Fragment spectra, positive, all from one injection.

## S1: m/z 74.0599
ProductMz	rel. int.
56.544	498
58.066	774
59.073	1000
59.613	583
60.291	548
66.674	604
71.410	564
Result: The ion is C3H8NO+. The spectrum may be mixed. Retention time: 31.4 min. CE 53.

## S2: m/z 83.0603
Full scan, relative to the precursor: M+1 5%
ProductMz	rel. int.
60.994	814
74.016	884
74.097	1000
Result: Ion formula probably C4H7N2+. Some main peaks are unassigned, so the spectrum may be mixed. Retention time: 31.4 min. CE 53.

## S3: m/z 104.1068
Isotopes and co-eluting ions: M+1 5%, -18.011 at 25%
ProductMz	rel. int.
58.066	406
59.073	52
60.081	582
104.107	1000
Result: Tentatively Choline, C[N+](C)(C)CCO (C5H14NO, [M]+). Retention time: 31.4 min. CE 53.
Ranked candidates for C5H14NO [M]+: Choline, C[N+](C)(C)CCO: 67%; none of these: 33%
Peaks: 58.066 C3H8N+ (loss of C2H6O); 60.081 C3H10N+ (loss of C2H4O); 104.107 C5H14NO+ precursor

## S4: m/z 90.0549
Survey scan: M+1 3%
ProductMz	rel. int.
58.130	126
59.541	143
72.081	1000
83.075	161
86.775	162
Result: The ion is C3H8NO2+. This scan alone may not settle the call. Some main peaks are unassigned, so the spectrum may be mixed. Retention time: 31.4 min. CE 53.

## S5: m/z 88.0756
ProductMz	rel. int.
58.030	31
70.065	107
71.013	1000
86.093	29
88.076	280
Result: Likely formula C4H9NO ([M+H]+, ion C4H10NO+). Some main peaks are unassigned, so the spectrum may be mixed. The spectrum may be mixed. Retention time: 31.4 min. CE 53.

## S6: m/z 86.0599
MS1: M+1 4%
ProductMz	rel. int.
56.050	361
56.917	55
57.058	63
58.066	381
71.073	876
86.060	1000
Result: Likely formula C4H7NO ([M+H]+, ion C4H8NO+). Retention time: 31.4 min. CE 53.

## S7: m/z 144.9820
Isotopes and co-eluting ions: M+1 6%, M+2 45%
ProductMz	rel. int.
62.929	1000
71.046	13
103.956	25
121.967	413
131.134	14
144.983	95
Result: Likely inorganic or metal-containing ion. Retention time: 31.5 min. CE 53.

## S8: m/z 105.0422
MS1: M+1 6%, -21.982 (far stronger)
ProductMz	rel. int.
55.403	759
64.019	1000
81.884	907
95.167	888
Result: The ion is C4H6N2Na+. Another ion of the same compound would help confirm this. Retention time: 31.5 min. CE 53.

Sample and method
Source: Rattus norvegicus
Acquired on: Thermo Q Exactive Orbitrap
Study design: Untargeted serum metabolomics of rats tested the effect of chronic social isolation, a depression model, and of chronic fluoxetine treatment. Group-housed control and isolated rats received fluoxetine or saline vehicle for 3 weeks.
Sample metadata: treatment: fluoxetine; health: control (group housed); material: serum; time: 3 weeks treatment; dose: 15 mg/kg/day
Dataset: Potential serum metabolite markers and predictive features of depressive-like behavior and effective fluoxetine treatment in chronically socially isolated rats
